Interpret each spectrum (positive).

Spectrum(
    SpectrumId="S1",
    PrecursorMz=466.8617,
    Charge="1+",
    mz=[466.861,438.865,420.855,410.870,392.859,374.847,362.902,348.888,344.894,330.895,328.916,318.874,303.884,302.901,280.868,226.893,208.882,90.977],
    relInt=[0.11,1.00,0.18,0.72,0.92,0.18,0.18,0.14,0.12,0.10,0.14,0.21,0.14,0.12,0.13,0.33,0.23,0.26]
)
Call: Reads as inorganic or metal-containing ion. Retention 86 s.

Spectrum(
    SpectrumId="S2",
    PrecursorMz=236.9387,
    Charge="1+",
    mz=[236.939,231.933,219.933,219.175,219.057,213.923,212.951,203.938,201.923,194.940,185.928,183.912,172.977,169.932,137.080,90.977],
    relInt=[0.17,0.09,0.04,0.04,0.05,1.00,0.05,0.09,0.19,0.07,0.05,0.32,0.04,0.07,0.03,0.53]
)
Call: Reads as inorganic or metal-containing ion. Retention 91 s.

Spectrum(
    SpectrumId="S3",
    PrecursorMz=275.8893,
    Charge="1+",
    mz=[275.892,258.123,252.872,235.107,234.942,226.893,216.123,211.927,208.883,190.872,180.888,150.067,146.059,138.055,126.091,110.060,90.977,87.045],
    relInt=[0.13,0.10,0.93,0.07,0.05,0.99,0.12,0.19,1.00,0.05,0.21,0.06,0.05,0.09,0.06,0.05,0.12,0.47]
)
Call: Reads as inorganic or metal-containing ion. Retention 88 s.

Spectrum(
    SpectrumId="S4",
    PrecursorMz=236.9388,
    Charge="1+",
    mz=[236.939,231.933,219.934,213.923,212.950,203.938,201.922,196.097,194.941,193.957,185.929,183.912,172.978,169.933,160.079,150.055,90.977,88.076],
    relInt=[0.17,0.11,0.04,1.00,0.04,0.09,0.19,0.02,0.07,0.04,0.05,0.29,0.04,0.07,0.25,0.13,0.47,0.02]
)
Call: Reads as inorganic or metal-containing ion. Retention 101 s.

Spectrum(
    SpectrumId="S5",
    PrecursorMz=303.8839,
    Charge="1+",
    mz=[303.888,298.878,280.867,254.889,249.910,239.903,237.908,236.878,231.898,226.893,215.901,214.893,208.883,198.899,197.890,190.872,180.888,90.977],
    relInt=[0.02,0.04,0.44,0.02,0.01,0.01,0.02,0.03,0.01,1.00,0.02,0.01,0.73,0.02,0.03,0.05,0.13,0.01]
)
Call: Reads as inorganic or metal-containing ion. Retention 106 s.

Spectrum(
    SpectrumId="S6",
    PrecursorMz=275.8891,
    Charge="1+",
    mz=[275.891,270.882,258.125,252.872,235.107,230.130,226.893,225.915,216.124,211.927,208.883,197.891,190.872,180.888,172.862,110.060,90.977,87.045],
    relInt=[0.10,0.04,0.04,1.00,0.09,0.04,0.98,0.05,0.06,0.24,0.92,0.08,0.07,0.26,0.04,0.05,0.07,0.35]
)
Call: Reads as inorganic or metal-containing ion. Retention 98 s.

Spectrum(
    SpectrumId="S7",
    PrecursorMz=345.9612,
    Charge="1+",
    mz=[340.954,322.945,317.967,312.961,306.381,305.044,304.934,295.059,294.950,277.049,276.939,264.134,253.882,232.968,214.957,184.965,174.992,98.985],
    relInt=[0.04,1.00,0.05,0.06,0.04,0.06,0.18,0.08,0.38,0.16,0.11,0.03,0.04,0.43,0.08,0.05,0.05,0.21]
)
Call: Reads as inorganic or metal-containing ion. Retention 86 s.

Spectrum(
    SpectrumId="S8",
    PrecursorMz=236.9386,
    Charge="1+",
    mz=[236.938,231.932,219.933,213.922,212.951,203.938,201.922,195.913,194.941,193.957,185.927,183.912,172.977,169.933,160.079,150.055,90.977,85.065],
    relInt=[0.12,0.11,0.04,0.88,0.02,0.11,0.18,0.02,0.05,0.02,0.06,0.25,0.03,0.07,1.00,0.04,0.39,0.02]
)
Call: Reads as inorganic or metal-containing ion. Retention 106 s.

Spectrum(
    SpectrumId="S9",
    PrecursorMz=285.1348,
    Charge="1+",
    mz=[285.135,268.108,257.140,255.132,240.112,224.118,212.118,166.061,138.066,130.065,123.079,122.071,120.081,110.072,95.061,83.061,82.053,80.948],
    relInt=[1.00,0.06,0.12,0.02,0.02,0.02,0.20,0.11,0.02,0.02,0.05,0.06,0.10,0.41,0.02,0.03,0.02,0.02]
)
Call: Likely CYCLO(-HIS-PHE), O=C1NC(Cc2cnc[nH]2)C(=O)NC1Cc1ccccc1 or a close isomer (C15H16N4O2, [M+H]+). Likely class: Carboxylic acids and derivatives. Retention 89 s.
Peak formulas, by exact mass: 83.061 = C4H7N2+; 110.072 = C5H8N3+; 120.081 = C8H10N+; 122.071 = C6H8N3+; 123.079 = C6H9N3+•; 130.065 = C9H8N+; 138.066 = C6H8N3O+; 166.061 = C7H8N3O2+; 212.118 = C13H14N3+; 224.118 = C14H14N3+; 257.140 = C14H17N4O+; 268.108 = C15H14N3O2+; 285.135 = C15H17N4O2+ (precursor)
Candidates, with the chance of each: CYCLO(-HIS-PHE), O=C1NC(Cc2cnc[nH]2)C(=O)NC1Cc1ccccc1 as [M+H]+ (71%); Phe-his, NC(Cc1ccccc1)C(=O)NC(Cc1cnc[nH]1)C(=O)O as [M+H-H2O]+ (9%); other (20%)

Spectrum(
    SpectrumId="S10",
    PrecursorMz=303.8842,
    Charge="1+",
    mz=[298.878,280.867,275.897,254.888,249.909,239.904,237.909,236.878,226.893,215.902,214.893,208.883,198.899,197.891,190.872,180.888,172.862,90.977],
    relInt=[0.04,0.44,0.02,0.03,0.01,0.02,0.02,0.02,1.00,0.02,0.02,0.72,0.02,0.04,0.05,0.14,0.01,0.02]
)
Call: Reads as inorganic or metal-containing ion. Retention 86 s.

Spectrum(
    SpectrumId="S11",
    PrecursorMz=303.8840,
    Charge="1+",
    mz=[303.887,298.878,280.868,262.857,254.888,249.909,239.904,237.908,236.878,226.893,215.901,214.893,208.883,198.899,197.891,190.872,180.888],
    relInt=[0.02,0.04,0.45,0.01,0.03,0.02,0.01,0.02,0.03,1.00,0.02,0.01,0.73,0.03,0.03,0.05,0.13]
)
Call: Reads as inorganic or metal-containing ion. Retention 101 s.

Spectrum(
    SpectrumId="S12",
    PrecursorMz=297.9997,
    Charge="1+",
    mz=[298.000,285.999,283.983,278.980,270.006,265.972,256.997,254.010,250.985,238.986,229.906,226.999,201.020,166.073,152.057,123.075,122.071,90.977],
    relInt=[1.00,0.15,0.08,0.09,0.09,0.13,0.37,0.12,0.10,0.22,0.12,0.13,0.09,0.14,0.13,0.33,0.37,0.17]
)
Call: Mass differences fit CO to 270.006, CO2 to 254.010. Retention 91 s.

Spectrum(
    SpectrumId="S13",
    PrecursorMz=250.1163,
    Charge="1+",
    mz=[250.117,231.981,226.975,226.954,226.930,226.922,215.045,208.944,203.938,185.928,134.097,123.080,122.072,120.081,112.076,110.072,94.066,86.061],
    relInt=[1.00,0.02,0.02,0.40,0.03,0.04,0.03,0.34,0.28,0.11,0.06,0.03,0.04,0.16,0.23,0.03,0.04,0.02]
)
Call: The ion is C10H17N3NaO3+. Another ion of the same compound would help confirm this. Retention 102 s.

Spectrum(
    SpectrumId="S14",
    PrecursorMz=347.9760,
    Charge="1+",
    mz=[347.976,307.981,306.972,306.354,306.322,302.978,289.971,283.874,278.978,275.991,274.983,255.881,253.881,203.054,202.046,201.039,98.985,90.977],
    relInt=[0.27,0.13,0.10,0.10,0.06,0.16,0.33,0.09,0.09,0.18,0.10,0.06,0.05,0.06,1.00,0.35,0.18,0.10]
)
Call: Tentative formulas, best first: C7H9N3NaO8P2+ (73% of fragment height). Retention 92 s.

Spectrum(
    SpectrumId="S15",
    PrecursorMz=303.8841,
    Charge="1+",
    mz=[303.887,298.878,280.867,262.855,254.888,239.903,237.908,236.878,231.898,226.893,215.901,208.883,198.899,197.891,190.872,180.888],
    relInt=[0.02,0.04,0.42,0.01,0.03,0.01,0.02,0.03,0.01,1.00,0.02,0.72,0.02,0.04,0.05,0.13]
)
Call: Reads as inorganic or metal-containing ion. Retention 96 s.

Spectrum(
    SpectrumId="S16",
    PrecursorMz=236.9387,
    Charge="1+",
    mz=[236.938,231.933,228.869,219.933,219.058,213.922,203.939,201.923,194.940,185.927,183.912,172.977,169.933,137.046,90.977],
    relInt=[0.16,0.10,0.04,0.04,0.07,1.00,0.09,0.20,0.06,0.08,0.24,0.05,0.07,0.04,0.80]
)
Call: Reads as inorganic or metal-containing ion. Retention 85 s.

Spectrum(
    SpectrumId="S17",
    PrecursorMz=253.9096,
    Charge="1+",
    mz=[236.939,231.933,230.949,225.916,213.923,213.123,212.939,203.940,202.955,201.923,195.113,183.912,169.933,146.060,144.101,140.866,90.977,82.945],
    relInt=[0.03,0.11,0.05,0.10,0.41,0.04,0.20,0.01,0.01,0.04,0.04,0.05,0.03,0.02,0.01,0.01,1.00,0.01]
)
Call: Reads as inorganic or metal-containing ion. Retention 98 s.

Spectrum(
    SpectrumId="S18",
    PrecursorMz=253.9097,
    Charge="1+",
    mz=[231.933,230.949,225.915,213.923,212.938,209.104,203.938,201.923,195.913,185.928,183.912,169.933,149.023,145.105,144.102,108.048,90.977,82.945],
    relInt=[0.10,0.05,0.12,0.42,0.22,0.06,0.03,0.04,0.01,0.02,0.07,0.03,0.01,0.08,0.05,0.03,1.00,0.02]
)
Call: Reads as inorganic or metal-containing ion. Retention 93 s.

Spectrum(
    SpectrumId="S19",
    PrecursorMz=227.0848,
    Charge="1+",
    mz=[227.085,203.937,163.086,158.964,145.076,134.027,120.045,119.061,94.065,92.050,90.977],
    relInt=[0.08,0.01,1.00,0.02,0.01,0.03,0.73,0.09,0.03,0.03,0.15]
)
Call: Tentatively 2-amino-N-(2-methylsulfinylethyl)benzamide, CS(=O)CCNC(=O)c1ccccc1N (C10H14N2O2S, [M+H]+). Likely class: Benzene and substituted derivatives. Retention 103 s.
Peak formulas, by exact mass: 119.061 = C7H7N2+; 120.045 = C7H6NO+; 163.086 = C9H11N2O+; 227.085 = C10H15N2O2S+ (precursor)
Candidates for C10H14N2O2S [M+H]+, with the chance of each: 2-amino-N-(2-methylsulfinylethyl)benzamide, CS(=O)CCNC(=O)c1ccccc1N (57%); other (43%)

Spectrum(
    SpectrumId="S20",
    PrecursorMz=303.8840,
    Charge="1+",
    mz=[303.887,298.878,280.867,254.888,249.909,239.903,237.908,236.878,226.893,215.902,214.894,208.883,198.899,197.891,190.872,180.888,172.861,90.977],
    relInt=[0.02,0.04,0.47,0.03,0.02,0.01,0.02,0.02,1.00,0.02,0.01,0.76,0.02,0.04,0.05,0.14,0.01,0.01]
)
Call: Reads as inorganic or metal-containing ion. Retention 91 s.

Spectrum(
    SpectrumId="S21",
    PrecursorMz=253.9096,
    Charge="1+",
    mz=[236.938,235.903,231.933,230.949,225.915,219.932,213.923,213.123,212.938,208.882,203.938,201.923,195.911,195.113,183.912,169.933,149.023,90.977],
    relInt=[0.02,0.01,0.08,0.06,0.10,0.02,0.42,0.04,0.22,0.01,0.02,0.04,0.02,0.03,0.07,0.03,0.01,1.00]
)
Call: Reads as inorganic or metal-containing ion. Retention 103 s.

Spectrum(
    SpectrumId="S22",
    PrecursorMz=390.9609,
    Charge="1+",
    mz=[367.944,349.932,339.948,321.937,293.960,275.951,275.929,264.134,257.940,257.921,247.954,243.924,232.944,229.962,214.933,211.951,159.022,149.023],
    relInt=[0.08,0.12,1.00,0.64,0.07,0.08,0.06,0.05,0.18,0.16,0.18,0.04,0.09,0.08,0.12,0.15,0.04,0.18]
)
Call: Reads as inorganic or metal-containing ion. Retention 87 s.

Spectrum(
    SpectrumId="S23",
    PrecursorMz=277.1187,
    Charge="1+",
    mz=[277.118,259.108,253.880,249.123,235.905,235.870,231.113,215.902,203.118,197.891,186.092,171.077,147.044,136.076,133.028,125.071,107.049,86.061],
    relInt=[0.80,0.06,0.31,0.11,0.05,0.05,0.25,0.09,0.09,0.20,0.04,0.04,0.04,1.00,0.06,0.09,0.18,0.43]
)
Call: Tentatively cyclo(3-Hydroxy-Pro-Tyr), O=C1NC(Cc2ccc(O)cc2)C(=O)N2CC(O)CC12 or a related isomer (C14H16N2O4, [M+H]+). Likely class: Carboxylic acids and derivatives. Retention 101 s.
Peak formulas, by exact mass: 86.061 = C4H8NO+; 107.049 = C7H7O+; 125.071 = C6H9N2O+; 133.028 = C8H5O2+; 136.076 = C8H10NO+; 147.044 = C9H7O2+; 171.077 = C7H11N2O3+; 203.118 = C12H15N2O+; 231.113 = C13H15N2O2+; 249.123 = C13H17N2O3+; 259.108 = C14H15N2O3+; 277.118 = C14H17N2O4+ (precursor)
Candidates for C14H16N2O4 [M+H]+, with the chance of each: cyclo(3-Hydroxy-Pro-Tyr), O=C1NC(Cc2ccc(O)cc2)C(=O)N2CC(O)CC12 (62%); other (38%)

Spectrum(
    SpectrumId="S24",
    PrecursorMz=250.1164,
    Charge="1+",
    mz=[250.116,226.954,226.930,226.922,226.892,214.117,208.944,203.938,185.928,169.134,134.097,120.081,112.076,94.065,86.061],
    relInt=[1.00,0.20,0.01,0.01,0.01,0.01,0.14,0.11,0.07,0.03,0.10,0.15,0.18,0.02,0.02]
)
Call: The ion is C10H17N3NaO3+. Another ion of the same compound would help confirm this. Retention 97 s.

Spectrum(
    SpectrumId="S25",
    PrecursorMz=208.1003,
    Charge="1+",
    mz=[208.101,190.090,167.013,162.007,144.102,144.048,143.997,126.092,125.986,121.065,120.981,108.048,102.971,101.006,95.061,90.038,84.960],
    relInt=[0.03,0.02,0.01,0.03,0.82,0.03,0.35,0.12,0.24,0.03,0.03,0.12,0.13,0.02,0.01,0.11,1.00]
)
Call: C8H18NO3S+; most likely C8H17NO3S as [M+H]+. No structure assigned. Some main peaks are unassigned, so the spectrum may be mixed. Retention 92 s.

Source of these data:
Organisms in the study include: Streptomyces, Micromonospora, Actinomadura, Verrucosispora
Mass spectrometer: Q Exactive
Sample: strain: PTE-061; medium: medium A1; extract: ethyl acetate; method: Q Exactive, C18, positive mode; material: bacterial culture crude extract; time: 7 days
Project: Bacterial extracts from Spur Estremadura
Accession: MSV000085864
